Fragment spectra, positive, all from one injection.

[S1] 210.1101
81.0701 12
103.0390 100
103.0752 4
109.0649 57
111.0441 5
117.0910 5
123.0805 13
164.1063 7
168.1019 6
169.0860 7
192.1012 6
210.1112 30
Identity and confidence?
Small ions: 103.0390 C4H7O3+, 81.0701 C6H9+. Ranked ion formulas (unconfirmed): C9H17NNaO3+ (score 0.15, explains 85%). RT 4.1 min.

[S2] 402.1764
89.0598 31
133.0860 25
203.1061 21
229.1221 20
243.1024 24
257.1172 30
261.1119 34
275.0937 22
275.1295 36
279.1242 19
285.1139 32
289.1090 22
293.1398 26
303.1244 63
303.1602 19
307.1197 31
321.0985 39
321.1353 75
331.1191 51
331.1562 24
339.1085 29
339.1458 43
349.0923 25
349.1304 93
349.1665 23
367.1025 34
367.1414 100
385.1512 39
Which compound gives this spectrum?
Likely formula C18H24O9 ([M+NH4]+, ion C18H28NO9+). RT 4.2 min.

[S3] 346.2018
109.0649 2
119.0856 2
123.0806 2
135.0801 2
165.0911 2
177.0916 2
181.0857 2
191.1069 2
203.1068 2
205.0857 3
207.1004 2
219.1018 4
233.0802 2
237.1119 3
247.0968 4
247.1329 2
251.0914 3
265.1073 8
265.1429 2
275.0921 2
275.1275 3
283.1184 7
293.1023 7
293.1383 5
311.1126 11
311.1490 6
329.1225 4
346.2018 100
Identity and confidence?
Best ion formula, uncertain: C20H28NO4+. This ion alone may not settle the call. RT 4.2 min.
Assigned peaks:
346.2018 = C20H28NO4+ precursor
275.1275 = C16H19O4+ loss of C4H9N
265.1429 = C15H21O4+ loss of C5H7N
247.1329 = C15H19O3+ loss of C5H9NO
247.0968 = C14H15O4+ loss of C6H13N
237.1119 = C13H17O4+
233.0802 = C13H13O4+
219.1018 = C13H15O3+
205.0857 = C12H13O3+
203.1068 = C13H15O2+
191.1069 = C12H15O2+
181.0857 = C10H13O3+
177.0916 = C11H13O2+
165.0911 = C10H13O2+
135.0801 = C9H11O+
123.0806 = C8H11O+
119.0856 = C9H11+
109.0649 = C7H9O+

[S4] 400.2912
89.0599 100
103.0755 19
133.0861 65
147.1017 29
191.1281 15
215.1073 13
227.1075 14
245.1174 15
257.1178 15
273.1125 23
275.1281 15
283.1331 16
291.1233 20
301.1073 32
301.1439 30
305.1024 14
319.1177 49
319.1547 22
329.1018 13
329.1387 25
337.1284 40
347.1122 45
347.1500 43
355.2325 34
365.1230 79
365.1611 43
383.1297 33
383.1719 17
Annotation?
Best ion formula, uncertain: C18H42NO8+. The call may need more than this one scan. Some main peaks are unassigned, so the spectrum may be mixed. RT 4.3 min.

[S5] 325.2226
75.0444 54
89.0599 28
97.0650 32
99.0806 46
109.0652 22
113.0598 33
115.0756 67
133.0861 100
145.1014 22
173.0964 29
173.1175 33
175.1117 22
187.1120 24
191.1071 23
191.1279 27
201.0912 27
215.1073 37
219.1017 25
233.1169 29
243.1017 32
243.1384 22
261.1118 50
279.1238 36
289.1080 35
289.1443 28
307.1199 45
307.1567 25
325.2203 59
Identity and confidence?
Small ions: 133.0861 C6H13O3+, 115.0756 C6H11O2+, 113.0598 C6H9O2+, 109.0652 C7H9O+, 99.0806 C6H11O+, 97.0650 C6H9O+, 89.0599 C4H9O2+, 75.0444 C3H7O2+. Ranked ion formulas (unconfirmed): C15H33O7+ (score 0.27, explains 53%). RT 4.4 min.

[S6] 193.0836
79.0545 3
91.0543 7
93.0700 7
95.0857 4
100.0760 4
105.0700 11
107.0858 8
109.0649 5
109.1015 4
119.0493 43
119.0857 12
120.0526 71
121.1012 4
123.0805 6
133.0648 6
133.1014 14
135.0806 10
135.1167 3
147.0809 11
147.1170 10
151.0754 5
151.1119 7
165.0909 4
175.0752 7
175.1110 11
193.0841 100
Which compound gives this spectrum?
Best ion formula, uncertain: C9H14NaO3+. A better scan would help confirm this. RT 4.4 min.

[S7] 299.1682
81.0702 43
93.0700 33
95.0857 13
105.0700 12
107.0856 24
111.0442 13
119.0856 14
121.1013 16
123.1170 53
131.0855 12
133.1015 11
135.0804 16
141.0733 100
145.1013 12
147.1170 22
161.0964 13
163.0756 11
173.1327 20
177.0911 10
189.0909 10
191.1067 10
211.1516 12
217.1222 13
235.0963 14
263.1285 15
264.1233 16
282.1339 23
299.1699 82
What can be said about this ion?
Ranked ion formulas (unconfirmed): C16H27O3S+ (score 0.65, explains 82%). If C16H27O3S+: fragments: 217.1222 C14H17O2+, 211.1516 C13H23S+, 191.1067 C12H15O2+, 177.0911 C11H13O2+, 173.1327 C13H17+, 163.0756 C10H11O2+, 161.0964 C11H13O+, 147.1170 C11H15+, 145.1013 C11H13+, 141.0733 C8H13S+, 135.0804 C9H11O+, 133.1015 C10H13+, 131.0855 C10H11+, 123.1170 C9H15+, 121.1013 C9H13+, 119.0856 C9H11+, 111.0442 C6H7O2+, 107.0856 C8H11+, 105.0700 C8H9+, 95.0857 C7H11+, 93.0700 C7H9+, 81.0702 C6H9+. RT 4.4 min.

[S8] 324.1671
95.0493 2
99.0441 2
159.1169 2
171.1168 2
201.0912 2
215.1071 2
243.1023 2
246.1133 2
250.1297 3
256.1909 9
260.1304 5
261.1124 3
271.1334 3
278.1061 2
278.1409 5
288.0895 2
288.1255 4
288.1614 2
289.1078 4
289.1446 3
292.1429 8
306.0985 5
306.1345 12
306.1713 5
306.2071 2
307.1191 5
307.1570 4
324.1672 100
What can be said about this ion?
Small ions: 171.1168 C13H15+, 159.1169 C12H15+, 99.0441 C5H7O2+, 95.0493 C6H7O+. RT 4.5 min.

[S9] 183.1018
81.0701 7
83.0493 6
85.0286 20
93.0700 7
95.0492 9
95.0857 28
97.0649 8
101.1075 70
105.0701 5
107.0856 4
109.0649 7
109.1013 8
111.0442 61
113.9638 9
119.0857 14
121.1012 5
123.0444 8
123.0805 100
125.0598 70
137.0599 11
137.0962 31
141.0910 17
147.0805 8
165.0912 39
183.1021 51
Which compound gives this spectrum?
Likely formula C10H14O3 ([M+H]+, ion C10H15O3+). RT 4.5 min.
Assigned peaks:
183.1021 = C10H15O3+ precursor
165.0912 = C10H13O2+ loss of H2O
147.0805 = C10H11O+ loss of 2 H2O
141.0910 = C8H13O2+ loss of C2H2O
137.0962 = C9H13O+ loss of CH2O2
137.0599 = C8H9O2+ loss of C2H6O
125.0598 = C7H9O2+ loss of C3H6O
123.0805 = C8H11O+ loss of C2H4O2
123.0444 = C7H7O2+ loss of C3H8O
121.1012 = C9H13+ loss of CH2O3
119.0857 = C9H11+ loss of CH2O2 + H2O
111.0442 = C6H7O2+ loss of C4H8O
109.1013 = C8H13+ loss of C2H2O3
109.0649 = C7H9O+ loss of C3H6O2
107.0856 = C8H11+ loss of C2H4O3
105.0701 = C8H9+ loss of C2H6O3
97.0649 = C6H9O+ loss of C4H6O2
95.0857 = C7H11+ loss of C3H4O3
95.0492 = C6H7O+ loss of C4H8O2
93.0700 = C7H9+ loss of C3H6O3
85.0286 = C4H5O2+ loss of C6H10O
83.0493 = C5H7O+
81.0701 = C6H9+

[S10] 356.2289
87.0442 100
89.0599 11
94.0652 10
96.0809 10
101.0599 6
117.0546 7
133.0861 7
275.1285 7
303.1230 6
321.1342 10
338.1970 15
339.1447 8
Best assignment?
Likely formula C15H30O8 ([M+NH4]+, ion C15H34NO8+). RT 4.6 min.
Assigned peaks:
133.0861 = C6H13O3+
117.0546 = C5H9O3+
101.0599 = C5H9O2+
89.0599 = C4H9O2+
87.0442 = C4H7O2+

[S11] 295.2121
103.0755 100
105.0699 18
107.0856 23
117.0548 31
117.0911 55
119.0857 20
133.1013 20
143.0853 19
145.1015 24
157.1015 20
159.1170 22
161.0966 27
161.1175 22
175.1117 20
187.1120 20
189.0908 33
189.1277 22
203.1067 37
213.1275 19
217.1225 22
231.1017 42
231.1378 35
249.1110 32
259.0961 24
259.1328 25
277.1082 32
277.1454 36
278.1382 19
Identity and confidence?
Likely formula C14H30O6 ([M+H]+, ion C14H31O6+). RT 4.8 min.

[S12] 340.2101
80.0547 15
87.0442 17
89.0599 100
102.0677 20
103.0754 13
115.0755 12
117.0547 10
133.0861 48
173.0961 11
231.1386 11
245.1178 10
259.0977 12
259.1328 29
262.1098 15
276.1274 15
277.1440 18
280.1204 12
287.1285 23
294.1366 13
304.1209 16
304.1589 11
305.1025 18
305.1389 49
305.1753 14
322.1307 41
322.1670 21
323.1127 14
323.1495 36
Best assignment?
Small ions: 133.0861 C6H13O3+, 117.0547 C5H9O3+, 115.0755 C6H11O2+, 103.0754 C5H11O2+, 89.0599 C4H9O2+, 87.0442 C4H7O2+. RT 4.9 min.

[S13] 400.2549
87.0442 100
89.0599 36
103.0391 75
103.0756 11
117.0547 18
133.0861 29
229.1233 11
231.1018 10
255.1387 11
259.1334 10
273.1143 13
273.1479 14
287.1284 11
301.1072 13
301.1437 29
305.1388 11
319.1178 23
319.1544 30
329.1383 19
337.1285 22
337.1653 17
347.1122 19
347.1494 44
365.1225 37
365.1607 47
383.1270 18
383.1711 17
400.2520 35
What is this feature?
Likely formula C17H34O9 ([M+NH4]+, ion C17H38NO9+). Some main peaks are unassigned, so the spectrum may be mixed. RT 4.9 min.

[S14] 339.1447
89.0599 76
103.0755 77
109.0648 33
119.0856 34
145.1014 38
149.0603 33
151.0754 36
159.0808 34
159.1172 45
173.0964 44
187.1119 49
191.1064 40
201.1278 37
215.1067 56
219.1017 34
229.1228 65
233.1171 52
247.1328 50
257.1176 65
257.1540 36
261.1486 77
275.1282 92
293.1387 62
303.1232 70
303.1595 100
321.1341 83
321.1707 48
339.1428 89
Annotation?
Likely formula C17H22O7 ([M+H]+, ion C17H23O7+). RT 5.0 min.
Assigned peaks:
339.1428 = C17H23O7+ precursor
321.1341 = C17H21O6+ loss of H2O
303.1232 = C17H19O5+ loss of 2 H2O
293.1387 = C16H21O5+ loss of CH2O2
275.1282 = C16H19O4+ loss of CH2O2 + H2O
261.1486 = C16H21O3+ loss of CH2O4
257.1176 = C16H17O3+ loss of CH6O4
247.1328 = C15H19O3+ loss of C2H4O4
233.1171 = C14H17O3+
229.1228 = C15H17O2+
219.1017 = C13H15O3+
215.1067 = C14H15O2+
201.1278 = C14H17O+
191.1064 = C12H15O2+
187.1119 = C13H15O+
173.0964 = C12H13O+
159.1172 = C12H15+
159.0808 = C11H11O+
151.0754 = C9H11O2+
149.0603 = C9H9O2+
145.1014 = C11H13+
119.0856 = C9H11+
109.0648 = C7H9O+
103.0755 = C5H11O2+
89.0599 = C4H9O2+

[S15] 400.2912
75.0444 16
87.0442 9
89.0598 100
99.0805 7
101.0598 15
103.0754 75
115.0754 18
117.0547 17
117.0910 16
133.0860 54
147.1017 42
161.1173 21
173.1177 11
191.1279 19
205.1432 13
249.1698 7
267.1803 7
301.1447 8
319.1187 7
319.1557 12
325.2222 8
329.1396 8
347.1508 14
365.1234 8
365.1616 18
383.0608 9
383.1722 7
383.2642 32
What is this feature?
Likely formula C18H38O8 ([M+NH4]+, ion C18H42NO8+). RT 5.2 min.
Assigned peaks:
383.2642 = C18H39O8+ loss of NH3
325.2222 = C15H33O7+ loss of C3H9NO
267.1803 = C12H27O6+
205.1432 = C10H21O4+
191.1279 = C9H19O4+
173.1177 = C9H17O3+
161.1173 = C8H17O3+
147.1017 = C7H15O3+
133.0860 = C6H13O3+
117.0910 = C6H13O2+
117.0547 = C5H9O3+
115.0754 = C6H11O2+
103.0754 = C5H11O2+
101.0598 = C5H9O2+
99.0805 = C6H11O+
89.0598 = C4H9O2+
87.0442 = C4H7O2+
75.0444 = C3H7O2+

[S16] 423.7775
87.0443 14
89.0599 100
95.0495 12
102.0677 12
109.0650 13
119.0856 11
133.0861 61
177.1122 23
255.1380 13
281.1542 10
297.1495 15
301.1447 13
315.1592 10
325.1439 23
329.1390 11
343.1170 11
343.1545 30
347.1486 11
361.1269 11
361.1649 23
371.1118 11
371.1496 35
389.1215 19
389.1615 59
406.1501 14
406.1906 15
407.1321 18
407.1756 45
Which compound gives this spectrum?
Small ions: 133.0861 C6H13O3+, 119.0856 C9H11+, 109.0650 C7H9O+, 95.0495 C6H7O+, 89.0599 C4H9O2+, 87.0443 C4H7O2+. RT 5.2 min.

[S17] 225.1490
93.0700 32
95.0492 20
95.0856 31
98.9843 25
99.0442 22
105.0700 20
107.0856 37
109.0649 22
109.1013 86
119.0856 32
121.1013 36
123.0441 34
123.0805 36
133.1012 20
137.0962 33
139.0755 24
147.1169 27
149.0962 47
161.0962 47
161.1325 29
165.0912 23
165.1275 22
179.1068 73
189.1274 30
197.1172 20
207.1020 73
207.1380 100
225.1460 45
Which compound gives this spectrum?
Likely formula C13H20O3 ([M+H]+, ion C13H21O3+). RT 5.4 min.
Assigned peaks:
225.1460 = C13H21O3+ precursor
207.1380 = C13H19O2+ loss of H2O
197.1172 = C11H17O3+ loss of C2H4
189.1274 = C13H17O+ loss of 2 H2O
179.1068 = C11H15O2+ loss of C2H6O
165.1275 = C11H17O+ loss of C2H4O2
165.0912 = C10H13O2+ loss of C3H8O
161.1325 = C12H17+ loss of CH2O2 + H2O
161.0962 = C11H13O+ loss of C2H8O2
149.0962 = C10H13O+ loss of C3H8O2
147.1169 = C11H15+ loss of C2H6O3
139.0755 = C8H11O2+ loss of C5H10O
137.0962 = C9H13O+ loss of C4H8O2
133.1012 = C10H13+ loss of C3H8O3
123.0805 = C8H11O+
123.0441 = C7H7O2+
121.1013 = C9H13+
119.0856 = C9H11+
109.1013 = C8H13+
109.0649 = C7H9O+
107.0856 = C8H11+
105.0700 = C8H9+
99.0442 = C5H7O2+
95.0856 = C7H11+
95.0492 = C6H7O+
93.0700 = C7H9+

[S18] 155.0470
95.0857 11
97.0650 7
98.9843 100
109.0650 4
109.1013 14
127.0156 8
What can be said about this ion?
Best ion formula, uncertain: C4H12O4P+. May be an in-source fragment. RT 5.4 min.
Assigned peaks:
127.0156 = C2H8O4P+ loss of C2H4
98.9843 = H4O4P+ loss of C4H8

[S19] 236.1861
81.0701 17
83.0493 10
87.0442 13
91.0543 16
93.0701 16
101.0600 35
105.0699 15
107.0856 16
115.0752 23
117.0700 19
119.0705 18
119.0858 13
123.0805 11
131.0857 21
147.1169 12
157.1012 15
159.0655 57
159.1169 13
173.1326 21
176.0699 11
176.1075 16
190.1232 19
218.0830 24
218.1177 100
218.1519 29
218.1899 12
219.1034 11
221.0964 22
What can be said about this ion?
Best ion formula, uncertain: C11H26NO4+. The call may need more than this one scan. RT 5.5 min.

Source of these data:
Source given for the study: environmental samples
Mass spectrometer: Q Exactive
Preparation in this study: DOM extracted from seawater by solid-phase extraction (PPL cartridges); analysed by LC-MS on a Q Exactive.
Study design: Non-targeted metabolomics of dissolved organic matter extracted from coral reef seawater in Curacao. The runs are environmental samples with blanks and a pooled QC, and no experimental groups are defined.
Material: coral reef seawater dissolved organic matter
Setting: coral reef
Extract: solid-phase extraction (PPL)
Method: Q Exactive LC-MS
Study: DOM - Curacao Coral Reef
Repository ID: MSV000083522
